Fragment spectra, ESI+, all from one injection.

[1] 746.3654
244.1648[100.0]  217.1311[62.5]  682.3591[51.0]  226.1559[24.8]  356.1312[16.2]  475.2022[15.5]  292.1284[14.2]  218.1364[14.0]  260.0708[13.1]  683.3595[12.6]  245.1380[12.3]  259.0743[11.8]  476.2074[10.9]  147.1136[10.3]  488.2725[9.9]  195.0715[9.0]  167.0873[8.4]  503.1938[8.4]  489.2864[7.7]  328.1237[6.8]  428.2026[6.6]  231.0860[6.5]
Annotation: Likely formula C35H51N7O9S ([M+H]+, ion C35H52N7O9S+). Likely class: Polypeptides. Retention 2.3 min.
Chance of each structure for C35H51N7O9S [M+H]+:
- CS(=O)CCC(NC(=O)C1CCC(=O)N1)C(=O)N1CCCC1C(=O)NC(Cc1ccccc1)C(=O)N1CCCC1C(=O)NC(CCCCN)C(=O)O (in silico), p=0.22
- other, p=0.78
Fragment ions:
- 244.1648 = C11H22N3O3+
- 226.1559 = C11H20N3O2+
- 147.1136 = C6H15N2O2+

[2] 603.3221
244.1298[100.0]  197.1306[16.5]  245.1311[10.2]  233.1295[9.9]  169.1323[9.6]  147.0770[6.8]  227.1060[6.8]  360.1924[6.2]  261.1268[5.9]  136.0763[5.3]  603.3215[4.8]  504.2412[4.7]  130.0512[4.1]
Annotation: [M+H]+ of C29H42N6O8; probably CC(C)C(N)C(=O)N1CCCC1C(=O)NC(Cc1ccc(O)cc1)C(=O)N1CCCC1C(=O)NC(CCC(N)=O)C(=O)O or a near isomer. This scan alone may not settle the call. Retention 2.1 min.
Chance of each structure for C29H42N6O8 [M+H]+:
- CC(C)C(N)C(=O)N1CCCC1C(=O)NC(Cc1ccc(O)cc1)C(=O)N1CCCC1C(=O)NC(CCC(N)=O)C(=O)O, p=0.73
- other, p=0.27
Fragment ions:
- 504.2412 = C24H34N5O7+ (C5H9NO lost)
- 261.1268 = C19H17O+
- 244.1298 = C10H18N3O4+
- 233.1295 = C13H17N2O2+
- 169.1323 = C9H17N2O+
- 147.0770 = C5H11N2O3+
- 136.0763 = C8H10NO+
- 130.0512 = C5H8NO3+

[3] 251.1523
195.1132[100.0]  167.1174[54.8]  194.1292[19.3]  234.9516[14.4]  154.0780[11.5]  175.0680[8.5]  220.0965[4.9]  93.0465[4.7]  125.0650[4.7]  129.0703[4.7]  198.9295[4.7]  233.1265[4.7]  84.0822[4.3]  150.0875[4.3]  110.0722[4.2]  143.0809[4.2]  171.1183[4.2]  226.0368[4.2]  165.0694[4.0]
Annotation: Likely formula C12H18N4O2 ([M+H]+, ion C12H19N4O2+). This scan alone may not settle the call. Retention 0.7 min.
Chance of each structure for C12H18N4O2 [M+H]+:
- Cyclo(histidyl-leucyl), CC(C)CC1NC(=O)C(Cc2cnc[nH]2)NC1=O, p=0.30
- other, p=0.70
Fragment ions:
- 195.1132 = C10H15N2O2+ (C2H4N2 lost)
- 194.1292 = C10H16N3O+ (C2H3NO lost)
- 167.1174 = C9H15N2O+ (C3H4N2O lost)
- 143.0809 = C6H11N2O2+
- 129.0703 = C10H9+
- 110.0722 = C5H8N3+
- 93.0465 = C5H5N2+
- 84.0822 = C5H10N+

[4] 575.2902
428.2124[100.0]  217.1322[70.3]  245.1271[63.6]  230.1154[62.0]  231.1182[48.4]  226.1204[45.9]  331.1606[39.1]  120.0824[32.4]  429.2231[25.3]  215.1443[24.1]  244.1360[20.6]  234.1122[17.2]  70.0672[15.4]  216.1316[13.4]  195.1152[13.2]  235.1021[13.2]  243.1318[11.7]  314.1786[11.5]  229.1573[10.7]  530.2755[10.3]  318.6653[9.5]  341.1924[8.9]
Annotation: Tentatively NC(=O)CCC(NC(=O)C1CCCN1C(=O)C1CCCN1C(=O)C(N)Cc1ccccc1)C(=O)NC(CO)C(=O)O or a related isomer (C27H38N6O8, [M+H]+). This scan alone may not settle the call. Retention 2.1 min.
Chance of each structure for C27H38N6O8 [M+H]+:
- NC(=O)CCC(NC(=O)C1CCCN1C(=O)C1CCCN1C(=O)C(N)Cc1ccccc1)C(=O)NC(CO)C(=O)O, p=0.59
- other, p=0.41
Fragment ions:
- 244.1360 = C15H18NO2+
- 235.1021 = C7H15N4O5+
- 234.1122 = C13H16NO3+
- 217.1322 = C13H17N2O+
- 215.1443 = C15H19O+
- 195.1152 = C15H15+
- 120.0824 = C8H10N+

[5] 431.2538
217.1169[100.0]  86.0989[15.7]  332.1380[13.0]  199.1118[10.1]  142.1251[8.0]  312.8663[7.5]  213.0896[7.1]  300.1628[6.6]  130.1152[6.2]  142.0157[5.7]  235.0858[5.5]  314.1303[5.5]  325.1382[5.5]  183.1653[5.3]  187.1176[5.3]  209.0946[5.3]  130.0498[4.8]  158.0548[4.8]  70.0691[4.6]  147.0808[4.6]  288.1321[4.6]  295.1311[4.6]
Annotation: Likely formula C19H34N4O7 ([M+H]+, ion C19H35N4O7+). This scan alone may not settle the call. Retention 1.6 min.
Fragment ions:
- 235.0858 = C15H11N2O+
- 217.1169 = C9H17N2O4+
- 199.1118 = C14H15O+
- 187.1176 = C7H15N4O2+
- 158.0548 = C5H8N3O3+
- 147.0808 = C10H11O+
- 130.0498 = C5H8NO3+

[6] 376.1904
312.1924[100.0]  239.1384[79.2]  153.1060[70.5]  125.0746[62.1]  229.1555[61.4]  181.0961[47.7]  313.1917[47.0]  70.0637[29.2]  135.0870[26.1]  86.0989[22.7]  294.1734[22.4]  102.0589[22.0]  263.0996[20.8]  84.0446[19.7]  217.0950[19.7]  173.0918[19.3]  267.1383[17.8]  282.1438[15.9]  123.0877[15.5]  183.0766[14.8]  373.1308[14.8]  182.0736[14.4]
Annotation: Tentative composition C16H30N3O5S+. The call may need more than this one scan. Retention 1.8 min.
Fragment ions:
- 282.1438 = C13H20N3O4+ (C3H10OS lost)
- 239.1384 = C12H19N2O3+
- 229.1555 = C11H21N2O3+
- 183.0766 = C8H11N2O3+
- 182.0736 = C8H12N3S+
- 181.0961 = C9H13N2O2+
- 173.0918 = C7H13N2O3+
- 84.0446 = C4H6NO+
- 70.0637 = C4H8N+

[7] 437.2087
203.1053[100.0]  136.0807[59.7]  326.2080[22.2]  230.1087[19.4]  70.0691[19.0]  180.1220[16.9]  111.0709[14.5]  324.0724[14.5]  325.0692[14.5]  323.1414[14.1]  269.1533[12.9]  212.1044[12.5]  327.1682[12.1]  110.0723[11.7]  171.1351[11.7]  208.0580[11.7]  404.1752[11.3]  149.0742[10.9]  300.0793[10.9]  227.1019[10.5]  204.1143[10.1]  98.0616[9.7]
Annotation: Likely formula C20H28N4O7 ([M+H]+, ion C20H29N4O7+). This scan alone may not settle the call. Retention 1.8 min.
Chance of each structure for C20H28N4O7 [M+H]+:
- CC(NC(=O)C(N)Cc1ccc(O)cc1)C(=O)N1CCCC1C(=O)NC(CO)C(=O)O (in silico), p=0.07
- CC(N)C(=O)NC(Cc1ccc(O)cc1)C(=O)N1CCCC1C(=O)NC(CO)C(=O)O (in silico), p=0.05
- other, p=0.88
Fragment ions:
- 323.1414 = C19H19N2O3+
- 300.0793 = C11H14N3O7+
- 269.1533 = C18H21O2+
- 227.1019 = C10H15N2O4+
- 204.1143 = C11H14N3O+
- 180.1220 = C7H18NO4+
- 110.0723 = C5H8N3+
- 98.0616 = C5H8NO+

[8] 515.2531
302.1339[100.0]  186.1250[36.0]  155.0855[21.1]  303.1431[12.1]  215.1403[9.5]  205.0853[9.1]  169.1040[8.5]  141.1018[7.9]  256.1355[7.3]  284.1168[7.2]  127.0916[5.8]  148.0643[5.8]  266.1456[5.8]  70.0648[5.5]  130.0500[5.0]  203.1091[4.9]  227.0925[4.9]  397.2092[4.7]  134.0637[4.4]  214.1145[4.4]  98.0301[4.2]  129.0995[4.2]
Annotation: Tentative composition C21H35N6O9+. This scan alone may not settle the call. Retention 1.8 min.
Chance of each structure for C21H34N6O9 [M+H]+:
- CC(C)C(NC(=O)C(N)CC(N)=O)C(=O)N1CCCC1C(=O)NCC(=O)NC(CCC(=O)O)C(=O)O (in silico), p=0.13
- other, p=0.87
Fragment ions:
- 397.2092 = C18H29N4O6+
- 284.1168 = C7H18N5O7+
- 266.1456 = C8H20N5O5+
- 256.1355 = C16H18NO2+
- 215.1403 = C10H19N2O3+
- 155.0855 = C12H11+
- 141.1018 = C7H13N2O+
- 130.0500 = C5H8NO3+
- 70.0648 = C4H8N+

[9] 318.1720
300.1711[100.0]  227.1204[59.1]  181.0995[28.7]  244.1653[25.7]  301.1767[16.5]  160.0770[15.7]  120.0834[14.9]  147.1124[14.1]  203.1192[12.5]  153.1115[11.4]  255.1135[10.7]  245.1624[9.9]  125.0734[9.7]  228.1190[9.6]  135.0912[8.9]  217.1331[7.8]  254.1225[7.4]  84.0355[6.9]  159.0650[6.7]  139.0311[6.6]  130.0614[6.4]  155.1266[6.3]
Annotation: Tentative composition C18H24NO4+. This scan alone may not settle the call. Some main peaks are unassigned, so the spectrum may be mixed. Retention 2.1 min.

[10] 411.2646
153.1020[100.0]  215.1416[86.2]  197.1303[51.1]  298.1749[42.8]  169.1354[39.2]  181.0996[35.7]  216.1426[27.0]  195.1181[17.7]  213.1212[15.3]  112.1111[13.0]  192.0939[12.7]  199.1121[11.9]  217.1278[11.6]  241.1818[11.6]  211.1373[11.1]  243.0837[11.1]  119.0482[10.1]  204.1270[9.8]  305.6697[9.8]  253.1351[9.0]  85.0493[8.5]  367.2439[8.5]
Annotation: Likely formula C20H34N4O5 ([M+H]+, ion C20H35N4O5+). This scan alone may not settle the call. Retention 2.4 min.
Fragment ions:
- 298.1749 = C14H24N3O4+
- 217.1278 = C8H17N4O3+
- 199.1121 = C14H15O+
- 195.1181 = C15H15+
- 181.0996 = C14H13+
- 169.1354 = C9H17N2O+
- 153.1020 = C8H13N2O+
- 119.0482 = C8H7O+
- 112.1111 = C7H14N+

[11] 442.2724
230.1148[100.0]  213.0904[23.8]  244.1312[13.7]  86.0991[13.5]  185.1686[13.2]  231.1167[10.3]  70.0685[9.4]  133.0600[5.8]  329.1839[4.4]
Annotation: Likely formula C20H35N5O6 ([M+H]+, ion C20H36N5O6+). Retention 1.8 min.
Chance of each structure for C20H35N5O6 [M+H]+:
- CCC(C)C(N)C(=O)NC(C(=O)N1CCCC1C(=O)NC(CC(N)=O)C(=O)O)C(C)C (in silico), p=0.06
- CC(C)CC(N)C(=O)NC(C(=O)N1CCCC1C(=O)NC(CC(N)=O)C(=O)O)C(C)C (in silico), p=0.04
- other, p=0.90
Fragment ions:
- 244.1312 = C10H18N3O4+
- 213.0904 = C14H13O2+
- 133.0600 = C4H9N2O3+

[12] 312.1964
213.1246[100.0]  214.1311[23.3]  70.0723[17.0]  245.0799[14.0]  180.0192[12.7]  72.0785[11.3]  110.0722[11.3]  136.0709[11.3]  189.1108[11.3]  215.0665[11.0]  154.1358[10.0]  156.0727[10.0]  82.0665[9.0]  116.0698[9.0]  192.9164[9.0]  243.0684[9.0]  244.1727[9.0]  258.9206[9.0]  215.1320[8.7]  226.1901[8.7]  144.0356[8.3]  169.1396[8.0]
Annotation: Tentative composition C20H26NO2+. Some main peaks are unassigned, so the spectrum may be mixed. Retention 0.6 min.

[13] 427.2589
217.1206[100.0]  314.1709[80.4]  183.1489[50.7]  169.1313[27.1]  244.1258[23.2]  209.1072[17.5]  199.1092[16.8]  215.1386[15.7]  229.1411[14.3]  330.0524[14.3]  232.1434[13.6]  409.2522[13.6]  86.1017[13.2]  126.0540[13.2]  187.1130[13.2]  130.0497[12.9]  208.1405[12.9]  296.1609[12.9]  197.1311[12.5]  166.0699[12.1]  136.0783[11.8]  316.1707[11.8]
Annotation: Likely formula C20H34N4O6 ([M+H]+, ion C20H35N4O6+). This scan alone may not settle the call. Retention 1.9 min.
Chance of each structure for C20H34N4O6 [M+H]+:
- CCC(C)C(N)C(=O)N1CCCC1C(=O)N1CCCC1C(=O)NC(C(=O)O)C(C)O (in silico), p=0.10
- CC(C)CC(N)C(=O)N1CCCC1C(=O)N1CCCC1C(=O)NC(C(=O)O)C(C)O (in silico), p=0.05
- other, p=0.85
Fragment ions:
- 314.1709 = C14H24N3O5+
- 232.1434 = C13H18N3O+
- 229.1411 = C12H21O4+
- 215.1386 = C10H19N2O3+
- 209.1072 = C14H13N2+
- 199.1092 = C9H15N2O3+
- 197.1311 = C15H17+
- 187.1130 = C13H15O+
- 183.1489 = C10H19N2O+
- 166.0699 = C5H12NO5+
- 130.0497 = C5H8NO3+
- 126.0540 = C6H8NO2+

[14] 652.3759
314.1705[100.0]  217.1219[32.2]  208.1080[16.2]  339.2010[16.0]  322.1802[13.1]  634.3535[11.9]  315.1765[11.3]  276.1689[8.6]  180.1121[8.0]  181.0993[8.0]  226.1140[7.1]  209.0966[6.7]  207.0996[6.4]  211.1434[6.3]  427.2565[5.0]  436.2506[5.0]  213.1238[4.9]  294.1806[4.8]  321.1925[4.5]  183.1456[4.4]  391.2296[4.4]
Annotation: Likely formula C30H49N7O9 ([M+H]+, ion C30H50N7O9+). Likely class: Polypeptides. Retention 2.2 min.
Chance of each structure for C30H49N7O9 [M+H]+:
- CC(C)CC(NC(=O)C1CCCN1C(=O)C(N)CCC(N)=O)C(=O)N1CCCC1C(=O)N1CCCC1C(=O)NC(C(=O)O)C(C)O (in silico), p=0.13
- other, p=0.87
Fragment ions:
- 634.3535 = C30H48N7O8+ (H2O lost)
- 226.1140 = C5H16N5O5+
- 213.1238 = C10H17N2O3+
- 211.1434 = C11H19N2O2+
- 209.0966 = C15H13O+
- 208.1080 = C10H14N3O2+
- 181.0993 = C14H13+
- 180.1121 = C9H14N3O+

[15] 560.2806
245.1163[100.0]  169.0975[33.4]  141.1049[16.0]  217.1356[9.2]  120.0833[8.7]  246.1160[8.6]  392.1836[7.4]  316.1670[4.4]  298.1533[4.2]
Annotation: [M+H]+ of C27H37N5O8; probably CC(N)C(=O)N1CCCC1C(=O)NC(Cc1ccccc1)C(=O)N1CCCC1C(=O)NC(CCC(=O)O)C(=O)O or a near isomer. Retention 2.4 min.
Chance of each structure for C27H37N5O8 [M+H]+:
- CC(N)C(=O)N1CCCC1C(=O)NC(Cc1ccccc1)C(=O)N1CCCC1C(=O)NC(CCC(=O)O)C(=O)O, p=0.78
- other, p=0.22
Fragment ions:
- 245.1163 = C15H17O3+
- 217.1356 = C13H17N2O+
- 169.0975 = C8H13N2O2+

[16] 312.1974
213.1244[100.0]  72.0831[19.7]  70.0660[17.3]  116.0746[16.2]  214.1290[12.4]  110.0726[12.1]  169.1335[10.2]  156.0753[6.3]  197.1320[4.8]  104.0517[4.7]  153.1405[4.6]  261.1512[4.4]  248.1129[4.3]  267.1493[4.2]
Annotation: Tentative composition C20H26NO2+. This scan alone may not settle the call. Some main peaks are unassigned, so the spectrum may be mixed. Retention 1.8 min.

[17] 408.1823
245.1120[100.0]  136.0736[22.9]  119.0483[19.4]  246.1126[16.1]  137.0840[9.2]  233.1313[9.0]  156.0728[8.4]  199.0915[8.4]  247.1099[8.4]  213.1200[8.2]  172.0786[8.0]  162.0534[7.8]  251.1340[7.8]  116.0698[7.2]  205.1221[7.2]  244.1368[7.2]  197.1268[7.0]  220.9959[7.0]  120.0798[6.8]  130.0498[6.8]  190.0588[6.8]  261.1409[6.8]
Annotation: Likely formula C19H25N3O7 ([M+H]+, ion C19H26N3O7+). This scan alone may not settle the call. Retention 1.8 min.
Chance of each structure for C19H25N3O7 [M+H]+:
- Tyr-Pro-Glu, NC(Cc1ccc(O)cc1)C(=O)N1CCCC1C(=O)NC(CCC(=O)O)C(=O)O, p=0.17
- other, p=0.83
Fragment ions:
- 261.1409 = C18H17N2+
- 245.1120 = C10H17N2O5+
- 233.1313 = C18H17+
- 205.1221 = C13H17O2+
- 199.0915 = C5H15N2O6+
- 197.1268 = C10H17N2O2+
- 162.0534 = C9H8NO2+
- 130.0498 = C5H8NO3+
- 120.0798 = C8H10N+
- 119.0483 = C8H7O+
- 116.0698 = C5H10NO2+

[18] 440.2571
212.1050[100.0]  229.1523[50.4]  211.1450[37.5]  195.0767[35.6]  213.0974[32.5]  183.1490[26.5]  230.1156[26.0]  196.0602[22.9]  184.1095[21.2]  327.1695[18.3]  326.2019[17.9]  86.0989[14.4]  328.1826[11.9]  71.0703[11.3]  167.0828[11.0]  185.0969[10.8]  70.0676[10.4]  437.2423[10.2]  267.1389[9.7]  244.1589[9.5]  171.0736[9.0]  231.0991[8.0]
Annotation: Tentative composition C25H34N3O4+. Possibly formed in the source. Retention 2.0 min.
Fragment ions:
- 328.1826 = C22H22N3+
- 327.1695 = C19H23N2O3+
- 267.1389 = C18H19O2+
- 231.0991 = C14H15O3+
- 229.1523 = C11H21N2O3+
- 211.1450 = C11H19N2O2+
- 196.0602 = C9H10NO4+
- 195.0767 = C9H11N2O3+
- 185.0969 = C13H13O+
- 183.1490 = C10H19N2O+
- 167.0828 = C8H11N2O2+

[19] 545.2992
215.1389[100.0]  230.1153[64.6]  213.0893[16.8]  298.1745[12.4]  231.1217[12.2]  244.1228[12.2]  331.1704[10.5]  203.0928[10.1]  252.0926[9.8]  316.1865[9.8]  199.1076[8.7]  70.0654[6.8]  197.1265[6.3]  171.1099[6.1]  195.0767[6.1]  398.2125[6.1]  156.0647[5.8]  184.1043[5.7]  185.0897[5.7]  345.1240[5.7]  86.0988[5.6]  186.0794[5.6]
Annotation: Likely formula C23H40N6O9 ([M+H]+, ion C23H41N6O9+). This scan alone may not settle the call. Retention 1.9 min.
Chance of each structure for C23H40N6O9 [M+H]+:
- CC(C)C(NC(=O)C1CCCN1C(=O)C(NC(=O)C(CCC(N)=O)NC(=O)C(N)C(C)O)C(C)O)C(=O)O (in silico), p=0.14
- other, p=0.86
Fragment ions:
- 316.1865 = C14H26N3O5+
- 252.0926 = C6H14N5O6+
- 244.1228 = C5H18N5O6+
- 215.1389 = C10H19N2O3+
- 199.1076 = C9H15N2O3+
- 195.0767 = C9H11N2O3+
- 156.0647 = C7H10NO3+
- 70.0654 = C4H8N+

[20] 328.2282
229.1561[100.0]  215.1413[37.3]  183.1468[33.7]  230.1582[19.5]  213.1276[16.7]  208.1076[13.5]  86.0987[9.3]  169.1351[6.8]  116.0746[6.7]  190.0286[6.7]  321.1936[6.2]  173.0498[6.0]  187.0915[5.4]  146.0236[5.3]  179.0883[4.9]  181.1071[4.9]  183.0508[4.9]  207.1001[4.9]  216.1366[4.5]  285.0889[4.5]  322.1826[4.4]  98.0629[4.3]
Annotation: Tentative composition C21H30NO2+. The call may need more than this one scan. Retention 2.2 min.
Fragment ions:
- 229.1561 = C16H21O+ (C5H9NO lost)
- 216.1366 = C14H18NO+
- 215.1413 = C15H19O+
- 213.1276 = C15H17O+

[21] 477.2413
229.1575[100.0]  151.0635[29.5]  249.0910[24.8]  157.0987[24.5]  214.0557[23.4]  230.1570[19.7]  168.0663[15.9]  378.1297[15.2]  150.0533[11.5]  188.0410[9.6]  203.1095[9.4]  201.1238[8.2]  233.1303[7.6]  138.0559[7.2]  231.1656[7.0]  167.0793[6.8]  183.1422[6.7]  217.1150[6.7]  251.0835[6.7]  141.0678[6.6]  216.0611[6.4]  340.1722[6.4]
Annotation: Likely formula C20H36N4O7S ([M+H]+, ion C20H37N4O7S+). This scan alone may not settle the call. Retention 2.0 min.
Chance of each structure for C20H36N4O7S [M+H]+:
- CCC(C)C(NC(=O)C1CCCN1C(=O)C(CCS(C)=O)NC(=O)C(N)C(C)O)C(=O)O (in silico), p=0.07
- CC(C)CC(NC(=O)C1CCCN1C(=O)C(CCS(C)=O)NC(=O)C(N)C(C)O)C(=O)O (in silico), p=0.03
- other, p=0.90
Fragment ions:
- 378.1297 = C14H24N3O7S+ (C6H13N lost)
- 231.1656 = C10H23N4S+
- 230.1570 = C12H24NOS+
- 229.1575 = C16H21O+
- 203.1095 = C10H19O2S+
- 201.1238 = C9H17N2O3+
- 168.0663 = C8H10NO3+
- 157.0987 = C7H13N2O2+
- 138.0559 = C7H8NO2+

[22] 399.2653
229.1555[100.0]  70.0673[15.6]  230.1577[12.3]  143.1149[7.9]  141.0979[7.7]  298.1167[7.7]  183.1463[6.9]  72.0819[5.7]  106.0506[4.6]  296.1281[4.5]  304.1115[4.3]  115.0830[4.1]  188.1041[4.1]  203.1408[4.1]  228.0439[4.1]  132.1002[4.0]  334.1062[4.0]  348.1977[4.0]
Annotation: Likely formula C19H34N4O5 ([M+H]+, ion C19H35N4O5+). This scan alone may not settle the call. Retention 2.3 min.
Chance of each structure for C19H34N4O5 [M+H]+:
- CCC(C)C(NC(=O)C1CCCN1C(=O)C(NC(=O)C(C)N)C(C)C)C(=O)O, p=0.13
- other, p=0.87
Fragment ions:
- 229.1555 = C11H21N2O3+
- 188.1041 = C7H14N3O3+
- 106.0506 = C3H8NO3+
- 72.0819 = C4H10N+

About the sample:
Species: Pseudomonas aeruginosa
Acquired on: microTOF LC
Preparation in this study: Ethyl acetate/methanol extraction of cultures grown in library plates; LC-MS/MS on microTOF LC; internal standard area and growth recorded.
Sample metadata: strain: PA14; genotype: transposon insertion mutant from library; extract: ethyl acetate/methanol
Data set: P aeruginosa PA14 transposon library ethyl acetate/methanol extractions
